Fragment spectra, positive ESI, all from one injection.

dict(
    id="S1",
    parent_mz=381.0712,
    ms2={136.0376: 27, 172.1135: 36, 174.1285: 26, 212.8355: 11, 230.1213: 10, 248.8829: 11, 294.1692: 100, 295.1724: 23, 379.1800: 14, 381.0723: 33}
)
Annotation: Likely inorganic or metal-containing ion. This scan alone may not settle the call. Estimated probability 0.78. Retention time: 0.3 min.

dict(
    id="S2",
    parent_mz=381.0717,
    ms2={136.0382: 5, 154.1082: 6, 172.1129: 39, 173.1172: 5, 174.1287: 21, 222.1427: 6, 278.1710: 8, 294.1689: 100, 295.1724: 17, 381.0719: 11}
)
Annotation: Likely inorganic or metal-containing ion. This scan alone may not settle the call. Estimated probability 0.78. Retention time: 0.3 min.

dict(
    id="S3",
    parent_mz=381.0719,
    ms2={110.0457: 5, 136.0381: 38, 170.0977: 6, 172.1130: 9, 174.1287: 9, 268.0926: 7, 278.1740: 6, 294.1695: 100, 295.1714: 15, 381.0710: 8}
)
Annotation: Likely inorganic or metal-containing ion. This scan alone may not settle the call. Estimated probability 0.67. Retention time: 0.3 min.

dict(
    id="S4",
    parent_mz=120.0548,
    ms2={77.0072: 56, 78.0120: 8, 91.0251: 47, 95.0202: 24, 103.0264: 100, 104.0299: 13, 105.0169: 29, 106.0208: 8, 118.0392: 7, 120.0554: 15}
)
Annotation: Fragments with one fitting formula: 118.0392 C6H4N3+. No confident formula. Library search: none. Retention time: 0.4 min.

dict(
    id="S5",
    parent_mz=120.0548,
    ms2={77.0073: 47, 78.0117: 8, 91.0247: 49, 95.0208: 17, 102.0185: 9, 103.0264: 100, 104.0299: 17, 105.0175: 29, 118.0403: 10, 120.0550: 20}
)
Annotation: No confident formula. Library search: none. Retention time: 0.5 min.

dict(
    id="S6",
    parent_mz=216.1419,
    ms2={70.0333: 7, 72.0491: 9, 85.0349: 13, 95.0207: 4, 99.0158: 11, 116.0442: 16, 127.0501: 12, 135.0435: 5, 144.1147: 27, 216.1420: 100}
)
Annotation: No confident formula. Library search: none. Retention time: 0.5 min.

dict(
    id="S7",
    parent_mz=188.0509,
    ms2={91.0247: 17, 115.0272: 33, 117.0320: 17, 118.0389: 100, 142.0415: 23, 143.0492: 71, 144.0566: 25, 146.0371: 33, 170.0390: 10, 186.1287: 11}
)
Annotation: Neutral losses: H2O to 170.0390. No confident formula. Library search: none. Retention time: 0.5 min.

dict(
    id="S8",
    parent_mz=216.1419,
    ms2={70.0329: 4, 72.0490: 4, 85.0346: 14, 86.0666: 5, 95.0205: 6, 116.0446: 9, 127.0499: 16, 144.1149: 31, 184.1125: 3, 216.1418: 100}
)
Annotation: No confident formula. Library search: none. Retention time: 0.6 min.

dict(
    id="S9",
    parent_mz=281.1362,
    ms2={91.0248: 18, 116.0442: 9, 119.0231: 22, 120.0553: (8, "C6H6N3+"), 136.0511: (100, "C6H6N3O+"), 137.0551: 7, 141.0784: 9, 165.0331: 7, 169.1108: 7, 215.1208: 8}
)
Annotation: Tentative composition C11H17N6O3+. Estimated probability 0.65. Retention time: 0.7 min.

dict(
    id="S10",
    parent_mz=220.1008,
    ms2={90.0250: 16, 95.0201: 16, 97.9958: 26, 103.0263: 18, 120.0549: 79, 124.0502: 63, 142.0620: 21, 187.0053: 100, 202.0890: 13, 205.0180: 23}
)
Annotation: Neutral losses: H2O to 202.0890. No confident formula. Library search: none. Retention time: 0.7 min.

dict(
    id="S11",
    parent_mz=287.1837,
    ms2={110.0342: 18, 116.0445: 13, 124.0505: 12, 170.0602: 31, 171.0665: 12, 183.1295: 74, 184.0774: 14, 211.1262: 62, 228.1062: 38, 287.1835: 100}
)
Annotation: Fragments with one fitting formula: 124.0505 C5H6N3O+, 110.0342 C4H4N3O+. No confident formula. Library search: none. Retention time: 0.9 min.

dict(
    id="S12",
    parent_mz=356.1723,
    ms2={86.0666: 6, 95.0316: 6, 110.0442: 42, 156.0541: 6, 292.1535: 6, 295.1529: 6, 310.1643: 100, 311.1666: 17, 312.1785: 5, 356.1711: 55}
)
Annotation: Tentative formulas, best first: C17H26NO7+ (score 0.63, explains 43%). If C17H26NO7+: assigned ions: 310.1643 C16H24NO5+, 295.1529 C16H23O5+, 292.1535 C16H22NO4+, 110.0442 C2H8NO4+. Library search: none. Retention time: 0.9 min.

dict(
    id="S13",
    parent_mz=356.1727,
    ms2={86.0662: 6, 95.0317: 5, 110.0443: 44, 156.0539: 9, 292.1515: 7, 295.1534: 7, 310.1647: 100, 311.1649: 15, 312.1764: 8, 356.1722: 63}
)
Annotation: Tentative formulas, best first: C17H26NO7+ (score 0.70, explains 49%). If right, neutral C17H25NO7, [M+H]+. If C17H26NO7+: fragment formulas: 310.1647 C16H24NO5+, 295.1534 C16H23O5+, 110.0443 C2H8NO4+. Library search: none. Retention time: 1.0 min.

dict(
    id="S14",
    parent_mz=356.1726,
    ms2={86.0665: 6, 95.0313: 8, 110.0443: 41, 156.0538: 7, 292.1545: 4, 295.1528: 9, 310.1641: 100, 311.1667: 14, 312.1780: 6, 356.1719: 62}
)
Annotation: Tentative formulas, best first: C17H26NO7+ (score 0.77, explains 49%). If right, neutral C17H25NO7, [M+H]+. If C17H26NO7+: fragment formulas: 310.1641 C16H24NO5+, 295.1528 C16H23O5+, 110.0443 C2H8NO4+. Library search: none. Retention time: 1.0 min.

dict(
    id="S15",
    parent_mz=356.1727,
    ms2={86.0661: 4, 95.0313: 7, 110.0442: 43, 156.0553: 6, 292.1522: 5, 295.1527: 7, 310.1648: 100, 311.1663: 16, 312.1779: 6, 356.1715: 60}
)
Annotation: Tentative formulas, best first: C17H26NO7+ (score 0.78, explains 53%). If right, neutral C17H25NO7, [M+H]+. If C17H26NO7+: main product ions: 310.1648 C16H24NO5+, 295.1527 C16H23O5+, 110.0442 C2H8NO4+. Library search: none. Retention time: 1.0 min.

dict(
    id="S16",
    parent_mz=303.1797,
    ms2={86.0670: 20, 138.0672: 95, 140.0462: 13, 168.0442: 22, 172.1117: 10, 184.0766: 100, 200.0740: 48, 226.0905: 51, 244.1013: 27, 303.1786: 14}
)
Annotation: Fragments with one fitting formula: 172.1117 C12H14N+. No confident formula. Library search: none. Retention time: 1.2 min.

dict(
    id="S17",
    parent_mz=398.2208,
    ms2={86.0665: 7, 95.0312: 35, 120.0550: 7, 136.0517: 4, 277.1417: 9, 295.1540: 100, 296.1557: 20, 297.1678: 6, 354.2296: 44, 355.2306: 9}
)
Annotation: Neutral losses: CO2 to 354.2296. Fragments with one fitting formula: 120.0550 C6H6N3+. No confident formula. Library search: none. Retention time: 1.2 min.

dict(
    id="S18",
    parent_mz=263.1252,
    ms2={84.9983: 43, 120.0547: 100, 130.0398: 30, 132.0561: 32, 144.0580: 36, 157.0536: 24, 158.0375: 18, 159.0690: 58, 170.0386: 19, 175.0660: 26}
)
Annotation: Fragments with one fitting formula: 130.0398 C7H4N3+, 120.0547 C6H6N3+. No confident formula. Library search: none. Retention time: 1.2 min.

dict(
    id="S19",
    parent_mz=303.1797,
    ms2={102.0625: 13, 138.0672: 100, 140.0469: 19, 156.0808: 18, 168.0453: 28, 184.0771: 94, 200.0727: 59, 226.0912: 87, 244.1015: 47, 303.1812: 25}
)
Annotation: Fragments with one fitting formula: 156.0808 C11H10N+. No confident formula. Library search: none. Retention time: 1.3 min.

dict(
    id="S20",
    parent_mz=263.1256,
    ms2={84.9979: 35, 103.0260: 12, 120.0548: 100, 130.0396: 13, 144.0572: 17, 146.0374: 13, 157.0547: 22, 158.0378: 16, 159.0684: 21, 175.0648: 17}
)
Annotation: Fragments with one fitting formula: 130.0396 C7H4N3+, 120.0548 C6H6N3+. No confident formula. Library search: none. Retention time: 1.3 min.

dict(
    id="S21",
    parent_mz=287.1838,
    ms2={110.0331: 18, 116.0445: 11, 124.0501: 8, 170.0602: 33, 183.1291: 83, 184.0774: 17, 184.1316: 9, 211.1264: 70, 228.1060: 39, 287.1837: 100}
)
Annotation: Fragments with one fitting formula: 124.0501 C5H6N3O+. No confident formula. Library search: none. Retention time: 1.3 min.

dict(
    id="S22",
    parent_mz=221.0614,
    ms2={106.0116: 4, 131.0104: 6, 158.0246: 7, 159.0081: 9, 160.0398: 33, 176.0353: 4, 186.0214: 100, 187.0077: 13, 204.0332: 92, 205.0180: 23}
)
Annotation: Likely calcium adduct ion: CaC6H16N3OCl+. Estimated probability 0.66. Retention time: 1.3 min.

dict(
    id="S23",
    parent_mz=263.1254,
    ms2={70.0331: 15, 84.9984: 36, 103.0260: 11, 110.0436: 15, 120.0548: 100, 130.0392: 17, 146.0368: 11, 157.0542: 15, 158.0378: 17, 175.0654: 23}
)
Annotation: Fragments with one fitting formula: 130.0392 C7H4N3+, 120.0548 C6H6N3+. No confident formula. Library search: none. Retention time: 1.3 min.

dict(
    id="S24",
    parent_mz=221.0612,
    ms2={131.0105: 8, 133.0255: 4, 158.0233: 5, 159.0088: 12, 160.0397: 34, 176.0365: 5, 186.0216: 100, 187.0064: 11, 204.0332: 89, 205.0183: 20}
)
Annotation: Likely calcium adduct ion: CaC6H16N3OCl+. Estimated probability 0.66. Retention time: 1.3 min.

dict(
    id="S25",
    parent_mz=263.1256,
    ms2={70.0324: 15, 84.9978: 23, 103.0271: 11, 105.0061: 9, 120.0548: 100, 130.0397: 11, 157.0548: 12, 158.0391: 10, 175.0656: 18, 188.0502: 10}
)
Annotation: Fragments with one fitting formula: 130.0397 C7H4N3+, 120.0548 C6H6N3+. No confident formula. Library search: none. Retention time: 1.3 min.

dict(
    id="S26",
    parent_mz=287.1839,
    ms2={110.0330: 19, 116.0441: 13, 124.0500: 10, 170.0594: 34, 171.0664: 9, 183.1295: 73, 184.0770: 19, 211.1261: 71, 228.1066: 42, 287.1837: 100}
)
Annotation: Fragments with one fitting formula: 124.0500 C5H6N3O+. No confident formula. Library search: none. Retention time: 1.4 min.

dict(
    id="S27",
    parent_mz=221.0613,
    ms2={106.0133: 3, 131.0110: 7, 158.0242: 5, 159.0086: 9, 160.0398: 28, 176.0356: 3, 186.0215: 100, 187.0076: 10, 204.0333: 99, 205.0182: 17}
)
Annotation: Likely calcium adduct ion: CaC6H16N3OCl+. Estimated probability 0.66. Retention time: 1.4 min.

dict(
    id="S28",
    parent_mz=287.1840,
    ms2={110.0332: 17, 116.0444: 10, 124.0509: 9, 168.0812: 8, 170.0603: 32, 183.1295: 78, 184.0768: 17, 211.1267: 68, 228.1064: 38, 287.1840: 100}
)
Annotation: No confident formula. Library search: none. Retention time: 1.4 min.

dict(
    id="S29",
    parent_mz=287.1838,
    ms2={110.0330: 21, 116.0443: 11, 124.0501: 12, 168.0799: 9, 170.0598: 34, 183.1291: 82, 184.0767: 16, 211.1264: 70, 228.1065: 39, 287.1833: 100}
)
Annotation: Fragments with one fitting formula: 124.0501 C5H6N3O+. No confident formula. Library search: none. Retention time: 1.4 min.

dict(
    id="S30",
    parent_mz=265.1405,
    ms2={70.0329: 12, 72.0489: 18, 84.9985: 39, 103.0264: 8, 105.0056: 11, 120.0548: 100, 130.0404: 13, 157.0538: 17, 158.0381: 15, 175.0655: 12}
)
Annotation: Fragments with one fitting formula: 120.0548 C6H6N3+. No confident formula. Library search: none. Retention time: 1.4 min.

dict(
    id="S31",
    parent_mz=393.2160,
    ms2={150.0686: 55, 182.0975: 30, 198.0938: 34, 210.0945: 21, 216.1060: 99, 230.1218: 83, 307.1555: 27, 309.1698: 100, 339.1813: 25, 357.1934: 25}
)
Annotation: Neutral losses: 2 H2O to 357.1934. No confident formula. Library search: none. Retention time: 1.5 min.

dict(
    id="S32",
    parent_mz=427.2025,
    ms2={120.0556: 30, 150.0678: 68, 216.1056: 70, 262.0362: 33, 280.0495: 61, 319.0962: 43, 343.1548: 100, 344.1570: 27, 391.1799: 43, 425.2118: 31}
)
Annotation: Neutral losses: 2 H2O to 391.1799. Fragments with one fitting formula: 120.0556 C6H6N3+. No confident formula. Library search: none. Retention time: 1.5 min.

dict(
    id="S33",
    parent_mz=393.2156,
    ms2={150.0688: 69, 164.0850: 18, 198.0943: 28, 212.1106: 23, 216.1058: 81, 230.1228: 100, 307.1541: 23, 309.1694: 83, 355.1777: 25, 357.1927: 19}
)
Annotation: Neutral losses: 2 H2O to 357.1927. No confident formula. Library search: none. Retention time: 1.5 min.

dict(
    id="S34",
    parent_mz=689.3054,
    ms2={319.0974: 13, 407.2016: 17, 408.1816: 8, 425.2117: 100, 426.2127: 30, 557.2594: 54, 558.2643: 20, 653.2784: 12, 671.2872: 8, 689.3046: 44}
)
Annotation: Neutral losses: C5H8O4 to 557.2594. Tentative formulas, best first: C36H46N2NaO10+ (score 0.10, explains 91%). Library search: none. Retention time: 1.6 min.

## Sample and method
Sample origin: Collybia cirrhata
MS platform: impact HD
Setting: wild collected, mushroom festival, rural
Extract: methanol
Material: mushroom fruiting body tissue
Title: Mount Pisgah Mushrooms 2019 Samples
